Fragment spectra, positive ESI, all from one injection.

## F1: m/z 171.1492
major (above 25% of base peak): 72.0447 [C3H6NO+ loss of C6H13N]; 89.0710 [C3H9N2O+ loss of C6H10]; 148.9773; 171.1494 [precursor]
moderate (5-25%): 72.9376; 83.0859 [C6H11+ loss of C3H8N2O]; 113.9140; 116.9720; 125.9609; 130.9668; 147.9694
minor (below 5%): 66.0959
ID: Tentatively 3-Cyclohexyl-1,1-dimethylurea, CN(C)C(=O)NC1CCCCC1 (C9H18N2O, [M+H]+). tR 7.2 min.
Possible structures for C9H18N2O [M+H]+ (probability): 3-Cyclohexyl-1,1-dimethylurea, CN(C)C(=O)NC1CCCCC1, p=58%; other, p=42%

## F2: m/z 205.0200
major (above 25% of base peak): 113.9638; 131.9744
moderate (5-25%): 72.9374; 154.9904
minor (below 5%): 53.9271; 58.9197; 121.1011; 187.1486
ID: Likely inorganic or metal-containing ion. tR 7.3 min.

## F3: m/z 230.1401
major (above 25% of base peak): 230.1401 [precursor]
moderate (5-25%): 124.0869 [C6H10N3+ loss of C6H6N2]; 148.0866 [C8H10N3+ loss of C4H6N2]
minor (below 5%): 61.8929; 224.9165
ID: Ion formula C12H16N5+; adduct and structure open. A better scan would help confirm this. tR 7.3 min.

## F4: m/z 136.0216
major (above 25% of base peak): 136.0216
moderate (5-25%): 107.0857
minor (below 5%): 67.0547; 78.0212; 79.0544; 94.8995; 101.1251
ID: Likely inorganic or metal-containing ion. A better scan would help confirm this. tR 7.4 min.

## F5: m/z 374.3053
major (above 25% of base peak): 121.0649 [C8H9O+]; 138.0914 [C8H12NO+]
moderate (5-25%): 52.9286; 106.0876; 151.1615; 165.9840; 340.7614; 374.3064 [precursor]
ID: Ion C24H40NO2+, likely [M+H]+ of C24H39NO2; structure open. tR 7.4 min.

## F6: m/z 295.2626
major (above 25% of base peak): 55.0549 [C4H7+]; 67.0546 [C5H7+]; 69.0703 [C5H9+]; 81.0700 [C6H9+]; 83.0857 [C6H11+]; 95.0857 [C7H11+]; 97.1013 [C7H13+ loss of C12H22O2]; 109.1015 [C8H13+ loss of C11H22O2]; 111.1170 [C8H15+ loss of C11H20O2]; 121.1016 [C9H13+ loss of C10H22O2]; 135.1171 [C10H15+ loss of C9H20O2]; 149.1325 [C11H17+ loss of C8H18O2]; 245.2267 [C18H29+ loss of CH6O2]; 263.2367 [C18H31O+ loss of CH4O]
ID: Tentatively the lipid FA 18:1;O methyl ester (C19H36O3, [M+H-H2O]+). tR 7.4 min.

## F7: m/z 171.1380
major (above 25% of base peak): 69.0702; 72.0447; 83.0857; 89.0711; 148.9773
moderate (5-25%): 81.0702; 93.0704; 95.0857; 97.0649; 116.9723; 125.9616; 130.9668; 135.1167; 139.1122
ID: Ion C10H19O2+, likely [M+H]+ of C10H18O2; structure open. Some main peaks are unassigned, so the spectrum may be mixed. tR 7.5 min.

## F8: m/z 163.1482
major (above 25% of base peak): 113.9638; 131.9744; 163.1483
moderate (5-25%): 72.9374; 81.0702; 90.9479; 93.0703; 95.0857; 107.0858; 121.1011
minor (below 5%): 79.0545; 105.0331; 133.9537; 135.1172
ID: Ion formula C12H19+; adduct and structure open. A better scan would help confirm this. Some main peaks are unassigned, so the spectrum may be mixed. tR 7.5 min.

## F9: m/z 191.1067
major (above 25% of base peak): 191.1066 [precursor]
moderate (5-25%): 55.0552 [C4H7+ loss of C8H8O2]; 63.8908; 107.0855 [C8H11+ loss of C4H4O2]; 109.1013 [C8H13+ loss of C4H2O2]; 135.0802 [C9H11O+ loss of C3H4O]; 167.9506
ID: Ion formula probably C12H15O2+. tR 7.6 min.
Possible structures for C12H14O2 [M+H]+ (probability): 3,6,8-trimethyl-3,4-dihydrochromen-2-one, Cc1cc(C)c2c(c1)CC(C)C(=O)O2, p=9%; 3,5,7-trimethyl-2,3-dihydrochromen-4-one, Cc1cc(C)c2c(c1)OCC(C)C2=O, p=5%; 4-hydroxy-2,5,7-trimethyl-2,3-dihydroinden-1-one, Cc1cc(C)c2c(c1O)CC(C)C2=O, p=4%; other, p=82%

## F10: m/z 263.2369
major (above 25% of base peak): 81.0701 [C6H9+ loss of C12H22O]; 95.0856 [C7H11+ loss of C11H20O]; 245.2268 [C18H29+ loss of H2O]; 263.2374 [precursor]
moderate (5-25%): 57.0704 [C4H9+]; 67.0547 [C5H7+ loss of C13H24O]; 83.0858 [C6H11+ loss of C12H20O]; 107.0859 [C8H11+ loss of C10H20O]; 109.1013 [C8H13+ loss of C10H18O]; 121.1015 [C9H13+ loss of C9H18O]; 133.1016 [C10H13+ loss of C8H18O]; 147.1169 [C11H15+ loss of C7H16O]; 149.1323 [C11H17+ loss of C7H14O]; 175.1477 [C13H19+ loss of C5H12O]
ID: Ion formula C18H31O+; adduct and structure open. Likely class: Fatty Acyls. tR 7.6 min.

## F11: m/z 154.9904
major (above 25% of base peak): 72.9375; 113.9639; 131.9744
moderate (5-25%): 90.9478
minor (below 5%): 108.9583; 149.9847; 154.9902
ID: Likely inorganic or metal-containing ion. tR 7.6 min.

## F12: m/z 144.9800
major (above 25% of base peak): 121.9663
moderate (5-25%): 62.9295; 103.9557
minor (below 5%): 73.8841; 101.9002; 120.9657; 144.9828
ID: Likely inorganic or metal-containing ion. A better scan would help confirm this. tR 7.7 min.

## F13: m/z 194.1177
major (above 25% of base peak): 135.0442 [C8H7O2+ loss of C3H9N]; 194.1176 [precursor]
moderate (5-25%): 58.0657 [C3H8N+ loss of C8H8O2]
minor (below 5%): 107.0492 [C7H7O+ loss of C4H9NO]; 113.0013; 130.9665; 148.9775; 189.0129
ID: Tentatively (4-carboxyphenyl)methyl-trimethylazanium, C[N+](C)(C)Cc1ccc(C(=O)O)cc1 (C11H16NO2, [M]+). tR 7.7 min.
Possible structures for C11H16NO2 [M]+ (probability): (4-carboxyphenyl)methyl-trimethylazanium, C[N+](C)(C)Cc1ccc(C(=O)O)cc1, p=58%; (3-carboxyphenyl)methyl-trimethylazanium, C[N+](C)(C)Cc1cccc(C(=O)O)c1, p=6%; other, p=36%

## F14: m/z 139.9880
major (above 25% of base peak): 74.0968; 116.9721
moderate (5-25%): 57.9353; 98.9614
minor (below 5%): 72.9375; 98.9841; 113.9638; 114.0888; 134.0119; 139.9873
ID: Likely inorganic or metal-containing ion. A better scan would help confirm this. tR 7.7 min.

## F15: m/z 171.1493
major (above 25% of base peak): 72.0447 [C3H6NO+ loss of C6H13N]; 89.0712 [C3H9N2O+ loss of C6H10]; 148.9774; 171.1495 [precursor]
moderate (5-25%): 72.9376; 83.0858 [C6H11+ loss of C3H8N2O]; 116.9720; 125.9612; 130.9664
ID: Tentatively 3-Cyclohexyl-1,1-dimethylurea, CN(C)C(=O)NC1CCCCC1 (C9H18N2O, [M+H]+). tR 7.7 min.
Possible structures for C9H18N2O [M+H]+ (probability): 3-Cyclohexyl-1,1-dimethylurea, CN(C)C(=O)NC1CCCCC1, p=58%; other, p=42%

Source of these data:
Organism: Mus musculus
MS platform: Q Exactive
Study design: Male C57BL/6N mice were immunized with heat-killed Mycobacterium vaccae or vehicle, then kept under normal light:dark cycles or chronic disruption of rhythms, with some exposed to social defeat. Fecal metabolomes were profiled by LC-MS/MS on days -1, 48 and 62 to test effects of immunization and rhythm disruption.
Setting: normal light:dark cycle
Treatment: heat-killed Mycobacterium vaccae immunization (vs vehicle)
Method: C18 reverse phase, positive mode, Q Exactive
Strain: C57BL/6N
Time: day -1
Latitude and longitude as deposited: 40.10 N, 107.25 W
Material: feces
Social defeat: SD
Title: ONR Primary - Stool
